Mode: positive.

MsmsSpectrum(spectrumId=1, pepmass=493.1860, mzs=[110.0702, 162.0539, 223.0920, 252.1413, 268.1353, 269.1401, 282.1099, 283.1187, 284.1242, 284.3415, 285.1800, 299.1121, 299.1368, 311.1478, 312.1512, 313.1678, 314.1576, 361.1296, 365.0881, 365.1865, 392.1434, 393.1224, 394.1251, 435.1797, 445.1624, 475.1775, 491.1768, 493.1843], intensities=[10, 11, 10, 9, 10, 10, 10, 57, 22, 9, 10, 15, 20, 82, 11, 18, 9, 12, 9, 9, 10, 32, 24, 32, 19, 11, 9, 100], ann=["C5H8N3+", "C9H8NO2+", "", "C14H22NOS+", "C14H22NO2S+", "", "", "", "", "", "", "", "", "", "", "C14H25N4O2S+", "", "", "C15H17N4O5S+", "", "C16H20N6O6+•", "C17H21N4O5S+", "", "C19H27N6O4S+ loss of C2H2O2", "C20H25N6O4S+ loss of CH4O2", "C21H27N6O5S+ loss of H2O", "", "precursor"])
Interpretation: Tentative composition C21H29N6O6S+. Class: Carboxylic acids and derivatives. Eluted at 344 s.
Structure candidates for C21H28N6O6S [M+H]+, most likely first: CCCc1nn(C)c2c(=O)[nH]c(-c3cc(S(=O)(=O)NCCNCC(=O)O)ccc3OCC)nc12 (0.05) | CCCc1nc(C)c2c(=O)[nH]c(-c3cc(S(=O)(=O)NCCNCC(=O)O)ccc3OCC)nn12 (0.04) | CCCc1nc(C)c2c(=O)[nH]c(-c3cc(S(=O)(=O)NCCNCC)ccc3OCC(=O)O)nn12 (in silico) (0.03) | something else (0.88)

MsmsSpectrum(spectrumId=2, pepmass=968.5795, mzs=[197.1289, 199.1053, 204.0934, 296.1947, 298.1749, 369.2451, 397.2448, 398.2503, 444.2080, 469.3147, 473.2748, 474.2766, 479.3086, 486.2286, 496.3121, 497.3182, 572.3441, 593.3774, 968.5786], intensities=[8, 5, 6, 5, 14, 6, 16, 5, 4, 6, 100, 24, 4, 5, 27, 5, 9, 5, 22], ann=["C10H17N2O2+", "", "", "", "", "", "", "", "", "", "", "", "", "", "", "", "", "", "precursor"])
Interpretation: C49H78N9O11+; most likely C49H77N9O11 as [M+H]+. No structure assigned. Class: Polypeptides. Eluted at 342 s.
Structure candidates for C49H77N9O11 [M+H]+, most likely first: CC(C)CC(NC(=O)C(Cc1ccccc1)NC(=O)C1CCCN1C(=O)C1CCCN1C(=O)C(NC(=O)C(NC(=O)C(NC(=O)C1CCCN1C(=O)C(N)C(C)O)C(C)C)C(C)C)C(C)C)C(=O)O (0.38) | something else (0.62)

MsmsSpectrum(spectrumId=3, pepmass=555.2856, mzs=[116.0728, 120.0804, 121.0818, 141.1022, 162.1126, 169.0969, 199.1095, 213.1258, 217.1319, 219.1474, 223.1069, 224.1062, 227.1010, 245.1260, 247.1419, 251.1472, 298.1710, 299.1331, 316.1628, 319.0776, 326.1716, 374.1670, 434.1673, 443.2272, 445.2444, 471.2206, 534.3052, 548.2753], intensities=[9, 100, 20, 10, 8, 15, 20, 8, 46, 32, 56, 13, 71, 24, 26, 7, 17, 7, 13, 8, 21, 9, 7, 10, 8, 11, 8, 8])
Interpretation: Small ions: 162.1126 C7H16NO3+, 120.0804 C8H10N+. Eluted at 347 s.

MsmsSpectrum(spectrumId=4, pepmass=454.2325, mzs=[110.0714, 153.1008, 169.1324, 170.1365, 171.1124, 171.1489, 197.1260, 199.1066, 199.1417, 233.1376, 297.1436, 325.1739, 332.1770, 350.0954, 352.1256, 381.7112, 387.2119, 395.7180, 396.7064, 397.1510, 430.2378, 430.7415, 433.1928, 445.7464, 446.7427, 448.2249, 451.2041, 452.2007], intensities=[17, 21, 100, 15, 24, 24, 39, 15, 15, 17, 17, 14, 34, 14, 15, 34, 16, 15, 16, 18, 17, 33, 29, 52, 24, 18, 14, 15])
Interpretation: Tentative composition C25H32N3O5+. Much of the strong signal is not assigned to this ion. Eluted at 323 s.

MsmsSpectrum(spectrumId=5, pepmass=1109.5637, mzs=[120.0800, 217.1348, 227.1022, 245.1144, 246.1164, 247.1431, 326.1694, 327.1739, 455.2628, 471.2221, 473.2396, 544.2798, 548.2693, 549.2758, 570.2886, 583.3229, 717.3594, 718.3650, 792.3925, 793.3937, 816.4385, 827.4258, 828.4370, 863.4254, 864.4275, 887.4662, 1034.5291, 1109.5660], intensities=[14, 13, 30, 59, 14, 15, 43, 13, 16, 25, 18, 12, 100, 31, 20, 22, 12, 14, 70, 16, 13, 28, 12, 14, 15, 15, 17, 52], ann=["C8H10N+", "", "", "C11H13N6O+", "", "C14H19N2O2+", "", "", "", "", "", "", "", "", "", "", "", "", "", "", "", "", "", "", "", "", "C55H72N9O11+ loss of C2H5NO2", "precursor"])
Interpretation: Composition C57H77N10O13+; not identified further. Class: Polypeptides. Eluted at 347 s.

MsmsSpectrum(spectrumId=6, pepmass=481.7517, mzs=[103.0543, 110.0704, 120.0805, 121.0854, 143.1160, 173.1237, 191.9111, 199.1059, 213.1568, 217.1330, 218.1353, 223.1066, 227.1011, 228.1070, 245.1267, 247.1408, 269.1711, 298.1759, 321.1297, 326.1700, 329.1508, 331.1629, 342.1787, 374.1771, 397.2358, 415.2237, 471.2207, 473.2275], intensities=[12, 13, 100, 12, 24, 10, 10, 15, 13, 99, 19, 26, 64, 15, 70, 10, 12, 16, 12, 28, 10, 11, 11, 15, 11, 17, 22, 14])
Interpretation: Small ions: 120.0805 C8H10N+, 110.0704 C5H8N3+, 103.0543 C8H7+. Eluted at 317 s.

MsmsSpectrum(spectrumId=7, pepmass=503.3220, mzs=[120.0811, 160.1325, 169.1387, 183.1446, 211.1449, 215.0823, 219.1492, 245.1289, 249.1614, 257.1858, 258.1889, 271.1511, 303.1458, 311.1476, 352.1851, 402.2165, 425.2118], intensities=[19, 25, 4, 6, 4, 4, 25, 5, 4, 100, 17, 4, 4, 5, 7, 5, 6], ann=["C8H10N+", "C8H18NO2+", "", "", "C11H19N2O2+", "C12H11N2O2+", "C13H19N2O+", "C14H17N2O2+", "", "C13H25N2O3+", "", "", "", "", "C17H26N3O5+", "", ""])
Interpretation: Tentative composition C27H43N4O5+. Eluted at 341 s.

MsmsSpectrum(spectrumId=8, pepmass=1089.5979, mzs=[138.0556, 141.0702, 186.0754, 201.1235, 204.0843, 217.1335, 229.1530, 282.1801, 286.1755, 299.1403, 300.1900, 301.2003, 357.7001, 383.2281, 384.2326, 399.2018, 408.1916, 463.2578, 489.1520, 530.2897, 627.3498, 628.3488, 689.3541, 707.3696, 708.3806, 790.4199, 889.4766, 1089.5957], intensities=[10, 8, 10, 21, 11, 10, 23, 9, 20, 19, 26, 13, 12, 100, 23, 12, 10, 10, 9, 9, 47, 19, 9, 19, 9, 17, 9, 34], ann=["C7H8NO2+", "C11H9+", "C8H12NO4+", "C9H17N2O3+", "", "C13H17N2O+", "", "C14H24N3O3+", "", "", "", "", "", "", "", "", "", "", "", "", "", "", "", "", "", "", "", "precursor"])
Interpretation: C55H81N10O13+; most likely C55H80N10O13 as [M+H]+. No structure assigned. Class: Polypeptides. Eluted at 339 s.
Structure candidates for C55H80N10O13 [M+H]+, most likely first: CCC(C)C(NC(=O)C1CCCN1C(=O)CNC(=O)C1CCCN1C(=O)C(Cc1ccccc1)NC(=O)C1CCCN1C(=O)C(Cc1ccc(O)cc1)NC(=O)C(NC(=O)C(CC(C)C)NC(=O)C(N)CO)C(C)C)C(=O)O (0.50) | something else (0.50)

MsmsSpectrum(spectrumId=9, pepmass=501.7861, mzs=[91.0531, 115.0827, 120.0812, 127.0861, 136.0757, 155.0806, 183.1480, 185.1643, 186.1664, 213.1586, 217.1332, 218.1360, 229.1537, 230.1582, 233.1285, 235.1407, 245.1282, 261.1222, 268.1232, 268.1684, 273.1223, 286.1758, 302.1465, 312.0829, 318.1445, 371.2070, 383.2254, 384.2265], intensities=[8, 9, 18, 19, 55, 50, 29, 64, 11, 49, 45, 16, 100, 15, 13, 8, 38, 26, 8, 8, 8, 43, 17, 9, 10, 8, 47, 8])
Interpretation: Small ions: 136.0757 C8H10NO+, 120.0812 C8H10N+. Eluted at 332 s.

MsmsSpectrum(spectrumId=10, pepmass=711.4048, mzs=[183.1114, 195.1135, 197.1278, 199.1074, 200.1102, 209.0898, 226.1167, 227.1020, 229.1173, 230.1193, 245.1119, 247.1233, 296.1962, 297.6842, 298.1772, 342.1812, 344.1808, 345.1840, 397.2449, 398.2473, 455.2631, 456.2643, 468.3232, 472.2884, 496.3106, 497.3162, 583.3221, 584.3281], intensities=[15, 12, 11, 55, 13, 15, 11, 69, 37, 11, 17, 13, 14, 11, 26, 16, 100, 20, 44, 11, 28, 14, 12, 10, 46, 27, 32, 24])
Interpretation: Unassigned. Eluted at 341 s.

MsmsSpectrum(spectrumId=11, pepmass=335.1480, mzs=[110.0706, 128.0555, 135.0795, 136.0863, 145.0979, 147.0607, 159.0431, 160.0484, 167.1207, 177.0522, 188.9242, 190.1337, 190.9816, 195.0644, 204.0486, 207.0639, 207.1165, 208.0691, 226.1022, 254.0229, 256.7303, 257.9995, 259.1502, 275.1258, 285.1072, 291.1557, 312.1635, 331.2157], intensities=[11, 7, 7, 8, 8, 7, 30, 8, 7, 18, 9, 7, 7, 15, 7, 100, 7, 7, 11, 7, 9, 7, 11, 8, 9, 7, 7, 11], ann=["", "", "C9H11O+", "", "", "", "C10H7O2+", "", "", "", "", "", "", "C10H11O4+", "", "C11H11O4+", "C16H15+", "", "", "", "", "", "", "C16H19O4+ loss of C2H4O2", "", "", "", ""])
Interpretation: C18H23O6+; most likely C18H22O6 as [M+H]+. No structure assigned. Class: Isocoumarans. Eluted at 340 s.
Structure candidates for C18H22O6 [M+H]+, most likely first: COc1c(C)c2c(c(O)c1CC=C(C)C(C)CC(=O)O)C(=O)OC2 (0.15) | COC(=O)CCC(C)=CCc1c(O)c2c(c(C)c1OC)COC2=O (0.14) | COc1c(C)c2c(c(O)c1CC=C(C)CC(C)C(=O)O)C(=O)OC2 (0.12) | COc1c(C)c2c(c(O)c1CC1CC1(C)CCC(=O)O)C(=O)OC2 (0.06) | COc1c(C)c2c(c(O)c1CC=C(C)CCCC(=O)O)C(=O)OC2 (in silico) (0.04) | something else (0.49)

MsmsSpectrum(spectrumId=12, pepmass=761.3011, mzs=[120.0783, 129.1029, 136.0759, 173.1283, 188.1491, 189.1037, 207.1118, 243.1715, 255.1531, 282.1099, 285.1225, 286.1248, 287.1370, 297.1206, 299.1382, 300.1426, 393.1463, 490.2188, 548.2258, 550.2280, 568.2427, 569.2486, 570.2505, 585.2699, 586.2738, 587.2734, 665.3452, 761.2967], intensities=[10, 10, 10, 8, 10, 10, 8, 9, 8, 22, 70, 17, 23, 8, 75, 26, 10, 11, 9, 8, 77, 25, 9, 100, 50, 16, 8, 25], ann=["", "C6H13N2O+", "C8H10NO+", "C8H17N2O2+", "", "", "C11H15N2O2+", "", "C9H23N2O6+", "", "C16H17N2O3+", "", "C16H19N2O3+", "", "C17H19N2O3+", "", "", "", "", "C27H36NO11+", "C33H34N3O6+", "", "", "C33H37N4O6+", "", "", "", "precursor"])
Interpretation: C39H45N4O12+; most likely C39H44N4O12 as [M+H]+. No structure assigned. Class: Tetrapyrroles and derivatives. Eluted at 346 s.
Structure candidates for C39H44N4O12 [M+H]+, most likely first: Bilirubin glucuronide, C=CC1=C(C)C(=Cc2[nH]c(Cc3[nH]c(C=C4NC(=O)C(C)=C4C=C)c(C)c3CCC(=O)O)c(CCC(=O)OC3OC(C(=O)O)C(O)C(O)C3O)c2C)NC1=O (0.23) | mono(glucosyluronic acid)bilirubin, C=CC1=C(C)C(=Cc2[nH]c(Cc3[nH]c(C=C4NC(=O)C(C)=C4C=C)c(C)c3CCC(=O)OC3OC(C(=O)O)C(O)C(O)C3O)c(CCC(=O)O)c2C)NC1=O (0.13) | C=CC1=C(C)C(=CC2=NC(Cc3[nH]c(C=C4NC(=O)C(C)=C4C=C)c(C)c3CCC(=O)OC3OC(C(=O)O)C(O)C(O)C3O)C(CCC(=O)O)=C2C)NC1=O (0.03) | C=CC1=C(C)C(=Cc2[nH]c(Cc3[nH]c(C=C4NC(=O)C(C)=C4C=C)c(C)c3CCC(=O)O)c(CCC(=O)OC3C(O)C(O)OC(C(=O)O)C3O)c2C)NC1=O (0.03) | C=CC1=C(C)C(=Cc2c(C)c(CCC(=O)O)c(CC3=C(CCC(=O)O)C4(C)CC=C5C(=CC4=N3)NC(=O)C5C)n2C2OC(C(=O)O)C(O)C(O)C2O)NC1=O (in silico) (0.03) | something else (0.55)

MsmsSpectrum(spectrumId=13, pepmass=889.4778, mzs=[155.0808, 183.1464, 217.1323, 229.1532, 233.1278, 235.1463, 245.1262, 261.1197, 263.1395, 286.1759, 337.2245, 360.1898, 365.2184, 366.2220, 383.2270, 383.2827, 384.2329, 399.2021, 480.2798, 507.2647, 530.2934, 604.3092, 627.3495, 628.3535, 629.3585, 662.3361, 887.4590, 889.4818], intensities=[7, 7, 15, 23, 4, 8, 10, 4, 8, 9, 11, 7, 12, 5, 100, 5, 21, 6, 19, 5, 5, 7, 27, 11, 5, 5, 19, 15], ann=["C7H11N2O2+", "", "C13H17N2O+", "C11H21N2O3+", "C13H17N2O2+", "C18H19+", "", "", "C14H19N2O3+", "", "", "", "", "", "", "", "", "", "", "", "", "", "", "", "", "C32H48N5O10+", "", "precursor"])
Interpretation: [M+H]+ of C46H64N8O10; a weak lead is CCC(C)C(NC(=O)C1CCCN1C(=O)CNC(=O)C1CCCN1C(=O)C(Cc1ccccc1)NC(=O)C1CCCN1C(=O)C(Cc1ccc(O)cc1)NC(=O)C(N)C(C)C)C(=O)O or something close to it. Class: Carboxylic acids and derivatives. Eluted at 315 s.
Structure candidates for C46H64N8O10 [M+H]+, most likely first: CCC(C)C(NC(=O)C1CCCN1C(=O)CNC(=O)C1CCCN1C(=O)C(Cc1ccccc1)NC(=O)C1CCCN1C(=O)C(Cc1ccc(O)cc1)NC(=O)C(N)C(C)C)C(=O)O (0.38) | something else (0.62)

MsmsSpectrum(spectrumId=14, pepmass=962.4954, mzs=[120.0810, 199.1066, 217.1327, 227.1014, 245.1272, 268.1647, 322.1732, 326.1702, 327.1754, 387.2371, 415.2318, 471.2242, 472.2249, 473.2383, 496.2781, 548.2687, 549.2740, 570.2905, 571.2993, 641.3272, 717.3535, 740.3937, 741.3974, 792.3900, 793.3929, 794.3990, 887.4626, 962.5010], intensities=[9, 12, 42, 47, 32, 32, 15, 73, 18, 11, 11, 29, 11, 20, 11, 100, 44, 48, 14, 17, 14, 29, 19, 84, 49, 13, 17, 95], ann=["C8H10N+", "C9H15N2O3+", "C13H17N2O+", "C10H15N2O4+", "C14H17N2O2+", "C13H22N3O3+", "", "", "", "", "", "", "", "", "", "", "", "", "", "", "", "", "", "", "C43H57N2O12+", "", "C46H63N8O10+ loss of C2H5NO2", "precursor"])
Interpretation: C48H68N9O12+; most likely C48H67N9O12 as [M+H]+. No structure assigned. Class: Carboxylic acids and derivatives. Eluted at 314 s.
Structure candidates for C48H67N9O12 [M+H]+, most likely first: CC(NC(=O)C(N)C(C)C)C(=O)N1CCCC1C(=O)NC(Cc1ccccc1)C(=O)N1CCCC1C(=O)NC(CCC(=O)O)C(=O)NC(C(=O)NC(Cc1ccccc1)C(=O)NCC(=O)O)C(C)C (in silico) (0.14) | something else (0.86)

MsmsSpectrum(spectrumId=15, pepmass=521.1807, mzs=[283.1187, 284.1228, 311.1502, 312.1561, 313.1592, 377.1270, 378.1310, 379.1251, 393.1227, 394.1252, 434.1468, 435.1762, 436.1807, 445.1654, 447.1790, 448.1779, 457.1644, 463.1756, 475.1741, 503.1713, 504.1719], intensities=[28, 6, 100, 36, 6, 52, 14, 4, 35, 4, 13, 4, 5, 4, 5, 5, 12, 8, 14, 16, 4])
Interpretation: Mass differences fit H2O to 503.1713, CH2O2 to 475.1741, CH2O2 + H2O to 457.1644. Tentative formulas, best first: C30H25N4O5+ 0.17. Eluted at 353 s.

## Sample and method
Listed for the study as a whole: Homo sapiens, Rattus norvegicus
Acquired on: maXis
Preparation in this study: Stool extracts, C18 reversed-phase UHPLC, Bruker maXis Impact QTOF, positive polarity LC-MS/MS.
Material: stool
Method: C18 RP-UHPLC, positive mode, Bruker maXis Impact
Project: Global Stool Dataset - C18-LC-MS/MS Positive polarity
